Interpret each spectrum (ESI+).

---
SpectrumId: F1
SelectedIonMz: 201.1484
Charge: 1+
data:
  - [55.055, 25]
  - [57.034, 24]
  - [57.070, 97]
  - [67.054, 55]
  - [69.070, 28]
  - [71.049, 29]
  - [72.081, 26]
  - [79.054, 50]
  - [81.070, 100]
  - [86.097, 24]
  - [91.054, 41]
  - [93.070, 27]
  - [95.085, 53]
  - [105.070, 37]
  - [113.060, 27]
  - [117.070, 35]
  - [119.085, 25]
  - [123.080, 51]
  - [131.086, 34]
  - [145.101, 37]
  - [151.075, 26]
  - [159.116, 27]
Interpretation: By mass alone: 113.060 C6H9O2+, 95.085 C7H11+, 81.070 C6H9+, 71.049 C4H7O+, 69.070 C5H9+, 67.054 C5H7+, 57.070 C4H9+, 57.034 C3H5O+, 55.055 C4H7+. Observed at 0.2 min.

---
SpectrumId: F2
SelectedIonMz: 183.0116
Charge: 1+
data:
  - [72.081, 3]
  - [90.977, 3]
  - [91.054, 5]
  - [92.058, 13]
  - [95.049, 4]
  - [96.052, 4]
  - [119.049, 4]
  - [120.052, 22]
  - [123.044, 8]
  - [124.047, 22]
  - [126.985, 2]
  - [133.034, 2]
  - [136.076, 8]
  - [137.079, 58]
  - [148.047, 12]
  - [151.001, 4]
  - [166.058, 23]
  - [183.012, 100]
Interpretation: By mass alone: 123.044 C7H7O2+, 95.049 C6H7O+, 91.054 C7H7+. Observed at 0.3 min.

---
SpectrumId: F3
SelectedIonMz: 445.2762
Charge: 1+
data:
  - [70.065, 8, "C4H8N+"]
  - [72.081, 4, "C4H10N+"]
  - [75.055, 50, "C2H7N2O+"]
  - [83.060, 4, "C4H7N2+"]
  - [84.044, 29, "C4H6NO+"]
  - [84.081, 48, "C5H10N+"]
  - [86.096, 30, "C5H12N+"]
  - [96.044, 6, "C5H6NO+"]
  - [101.071, 6, "C4H9N2O+"]
  - [124.039, 6, "C6H6NO2+"]
  - [129.066, 15, "C5H9N2O2+"]
  - [129.102, 26, "C6H13N2O+"]
  - [130.086, 21, "C6H12NO2+"]
  - [141.066, 9, "C6H9N2O2+"]
  - [147.113, 23, "C6H15N2O2+"]
  - [152.034, 14, "C7H6NO3+"]
  - [169.061, 23, "C7H9N2O3+"]
  - [186.087, 27, "C7H12N3O3+"]
  - [210.050, 10, "C8H8N3O4+"]
  - [260.197, 14, "C12H26N3O3+"]
  - [299.171, 6, "C13H23N4O4+"]
  - [445.277, 100, "C19H37N6O6+ precursor"]
Interpretation: Best ion formula, uncertain: C19H37N6O6+. Observed at 0.4 min.

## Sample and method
Organism or sample type: Mus musculus
Acquired on: Q Exactive
Material: colon contents
Treatment: uninfected control
Method: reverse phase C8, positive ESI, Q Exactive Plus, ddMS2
Time: 89 days post infection
Title: Mice GIMap Large-Intestine Positive
